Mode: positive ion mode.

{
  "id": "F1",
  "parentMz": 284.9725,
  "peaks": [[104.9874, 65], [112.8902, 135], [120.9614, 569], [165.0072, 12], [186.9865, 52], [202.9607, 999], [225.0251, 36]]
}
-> Likely inorganic or metal-containing ion. Retention time: 23 s.

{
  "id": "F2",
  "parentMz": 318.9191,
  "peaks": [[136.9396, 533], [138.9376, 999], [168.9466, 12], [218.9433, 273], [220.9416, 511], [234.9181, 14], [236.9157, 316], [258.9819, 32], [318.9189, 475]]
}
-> Likely inorganic or metal-containing ion. Retention time: 23 s.

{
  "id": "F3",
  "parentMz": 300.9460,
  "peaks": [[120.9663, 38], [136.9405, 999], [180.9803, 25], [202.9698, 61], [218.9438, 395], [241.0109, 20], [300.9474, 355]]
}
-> Likely inorganic or metal-containing ion. Retention time: 25 s.

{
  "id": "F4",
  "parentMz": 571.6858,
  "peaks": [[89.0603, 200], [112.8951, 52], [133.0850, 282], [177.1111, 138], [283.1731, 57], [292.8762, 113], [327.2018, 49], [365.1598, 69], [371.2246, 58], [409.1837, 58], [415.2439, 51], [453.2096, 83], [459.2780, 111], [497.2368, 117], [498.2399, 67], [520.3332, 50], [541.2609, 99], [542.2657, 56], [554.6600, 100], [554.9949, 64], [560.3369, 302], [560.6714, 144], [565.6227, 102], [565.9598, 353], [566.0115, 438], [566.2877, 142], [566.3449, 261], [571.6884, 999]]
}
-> Losses from the precursor: NH3 to 554.6600. Small ions: 89.0603 C4H9O2+. Commonly read as 89.0603 (polyethylene glycol unit), though other structures fit. Retention time: 21 s.

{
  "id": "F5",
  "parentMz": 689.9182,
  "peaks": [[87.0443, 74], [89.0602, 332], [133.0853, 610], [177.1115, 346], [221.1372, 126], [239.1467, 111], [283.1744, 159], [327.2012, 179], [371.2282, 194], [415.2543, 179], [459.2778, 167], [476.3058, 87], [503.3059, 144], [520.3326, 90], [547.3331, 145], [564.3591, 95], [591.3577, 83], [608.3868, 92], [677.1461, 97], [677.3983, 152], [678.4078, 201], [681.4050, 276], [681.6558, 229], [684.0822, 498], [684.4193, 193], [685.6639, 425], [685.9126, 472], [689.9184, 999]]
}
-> Small ions: 89.0602 C4H9O2+, 87.0443 C4H7O2+. Commonly read as 89.0602 (polyethylene glycol unit), though other structures fit. Retention time: 18 s.

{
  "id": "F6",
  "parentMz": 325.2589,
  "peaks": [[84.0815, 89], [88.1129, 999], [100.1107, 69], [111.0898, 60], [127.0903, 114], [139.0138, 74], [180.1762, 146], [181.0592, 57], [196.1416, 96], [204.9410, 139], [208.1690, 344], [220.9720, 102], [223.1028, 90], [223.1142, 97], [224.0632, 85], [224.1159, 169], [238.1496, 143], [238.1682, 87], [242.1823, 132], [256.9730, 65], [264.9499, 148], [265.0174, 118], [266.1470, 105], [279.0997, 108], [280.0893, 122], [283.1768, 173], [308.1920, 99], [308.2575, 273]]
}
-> Small ions: 88.1129 C5H14N+, 84.0815 C5H10N+. Retention time: 6 s.

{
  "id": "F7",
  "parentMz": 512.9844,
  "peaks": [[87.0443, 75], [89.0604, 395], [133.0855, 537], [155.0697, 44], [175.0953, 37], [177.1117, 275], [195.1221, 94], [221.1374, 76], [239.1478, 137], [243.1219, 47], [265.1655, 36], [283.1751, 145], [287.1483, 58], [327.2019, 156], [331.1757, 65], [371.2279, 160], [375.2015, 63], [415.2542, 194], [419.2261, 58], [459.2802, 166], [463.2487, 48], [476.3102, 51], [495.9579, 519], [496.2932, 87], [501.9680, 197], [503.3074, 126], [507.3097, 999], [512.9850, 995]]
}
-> Losses from the precursor: NH3 to 495.9579. Small ions: 89.0604 C4H9O2+, 87.0443 C4H7O2+. Commonly read as 89.0604 (polyethylene glycol unit), though other structures fit. Retention time: 20 s.

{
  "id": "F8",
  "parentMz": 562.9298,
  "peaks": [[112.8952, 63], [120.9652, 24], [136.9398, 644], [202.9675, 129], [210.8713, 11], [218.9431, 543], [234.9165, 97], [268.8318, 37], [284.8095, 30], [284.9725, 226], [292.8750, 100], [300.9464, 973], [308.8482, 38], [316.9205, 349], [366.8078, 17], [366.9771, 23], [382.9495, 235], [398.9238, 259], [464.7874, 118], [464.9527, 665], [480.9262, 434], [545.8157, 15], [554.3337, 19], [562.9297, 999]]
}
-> Likely inorganic or metal-containing ion. Retention time: 23 s.

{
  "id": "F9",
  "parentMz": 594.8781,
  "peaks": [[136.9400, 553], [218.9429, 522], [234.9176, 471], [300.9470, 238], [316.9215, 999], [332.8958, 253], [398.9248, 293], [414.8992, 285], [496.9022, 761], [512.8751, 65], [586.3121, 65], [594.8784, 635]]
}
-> Likely inorganic or metal-containing ion. Retention time: 23 s.

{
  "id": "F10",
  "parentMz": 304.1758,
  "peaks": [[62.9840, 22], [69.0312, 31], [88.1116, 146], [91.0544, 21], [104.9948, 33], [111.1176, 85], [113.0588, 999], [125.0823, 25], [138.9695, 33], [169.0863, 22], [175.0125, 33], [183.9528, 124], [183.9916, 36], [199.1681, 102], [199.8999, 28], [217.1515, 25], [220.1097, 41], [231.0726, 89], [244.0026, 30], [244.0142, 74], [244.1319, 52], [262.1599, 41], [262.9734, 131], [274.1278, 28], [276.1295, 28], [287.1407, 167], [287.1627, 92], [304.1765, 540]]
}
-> Small ions: 111.1176 C8H15+, 88.1116 C5H14N+. Candidate ion formulas, none certain: C14H26NO6+ (score 0.33, explains 49%). Retention time: 6 s.

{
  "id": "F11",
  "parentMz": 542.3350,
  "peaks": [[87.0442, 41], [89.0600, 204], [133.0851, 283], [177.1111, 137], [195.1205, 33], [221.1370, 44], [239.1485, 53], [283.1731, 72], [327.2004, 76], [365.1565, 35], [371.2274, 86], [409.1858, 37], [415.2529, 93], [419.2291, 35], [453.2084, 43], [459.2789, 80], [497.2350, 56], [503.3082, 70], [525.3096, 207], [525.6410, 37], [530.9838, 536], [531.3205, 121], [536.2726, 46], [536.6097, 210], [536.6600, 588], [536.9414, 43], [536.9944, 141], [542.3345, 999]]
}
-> Losses from the precursor: NH3 to 525.3096. Small ions: 89.0600 C4H9O2+, 87.0442 C4H7O2+. Commonly read as 89.0600 (polyethylene glycol unit), though other structures fit. Retention time: 20 s.

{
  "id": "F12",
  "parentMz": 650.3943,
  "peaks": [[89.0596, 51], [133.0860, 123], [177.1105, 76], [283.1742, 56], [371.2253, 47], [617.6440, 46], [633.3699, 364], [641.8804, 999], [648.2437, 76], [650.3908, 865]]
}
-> Losses from the precursor: NH3 to 633.3699. Small ions: 89.0596 C4H9O2+. Retention time: 21 s.

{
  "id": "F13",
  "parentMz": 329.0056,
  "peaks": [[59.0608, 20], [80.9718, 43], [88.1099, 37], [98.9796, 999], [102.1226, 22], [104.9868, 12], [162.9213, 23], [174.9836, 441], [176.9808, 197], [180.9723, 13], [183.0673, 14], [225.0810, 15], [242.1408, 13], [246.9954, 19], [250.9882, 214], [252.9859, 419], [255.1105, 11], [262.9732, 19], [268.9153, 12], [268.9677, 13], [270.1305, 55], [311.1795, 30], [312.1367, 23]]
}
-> Likely inorganic or metal-containing ion. Retention time: 9 s.

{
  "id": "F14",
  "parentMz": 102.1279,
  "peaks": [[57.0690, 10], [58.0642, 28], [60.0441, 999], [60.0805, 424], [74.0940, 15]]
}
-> Losses from the precursor: C3H6 to 60.0805. Small ions: 60.0805 C3H10N+. Retention time: 5 s.

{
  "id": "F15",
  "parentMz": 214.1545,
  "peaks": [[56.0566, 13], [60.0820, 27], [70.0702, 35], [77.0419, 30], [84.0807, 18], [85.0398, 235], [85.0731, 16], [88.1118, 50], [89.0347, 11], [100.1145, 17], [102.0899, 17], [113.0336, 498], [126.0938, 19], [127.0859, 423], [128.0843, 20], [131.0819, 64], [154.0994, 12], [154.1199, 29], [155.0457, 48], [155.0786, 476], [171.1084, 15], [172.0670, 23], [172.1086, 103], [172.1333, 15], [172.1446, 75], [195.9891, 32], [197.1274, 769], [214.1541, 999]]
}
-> Tentative composition C10H20N3O2+. Retention time: 5 s.
Fragment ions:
- 85.0398 C3H5N2O+ (loss of C7H15NO)
- 88.1118 C5H14N+ (loss of C5H6N2O2)
- 113.0336 C4H5N2O2+ (loss of C6H15N)
- 127.0859 C6H11N2O+ (loss of C4H9NO)
- 131.0819 C5H11N2O2+ (loss of C5H9N)
- 172.1086 C7H14N3O2+ (loss of C3H6)
- 172.1446 C8H18N3O+ (loss of C2H2O)
- 197.1274 C10H17N2O2+ (loss of NH3)
- 214.1541 precursor

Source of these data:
Source: Rattus norvegicus
Time: 4 week of age
Treatment: untrained control
Strain: high capacity runner (HCR)
Method: RP LC-QTOF
Sex: Male
Material: plasma
Study: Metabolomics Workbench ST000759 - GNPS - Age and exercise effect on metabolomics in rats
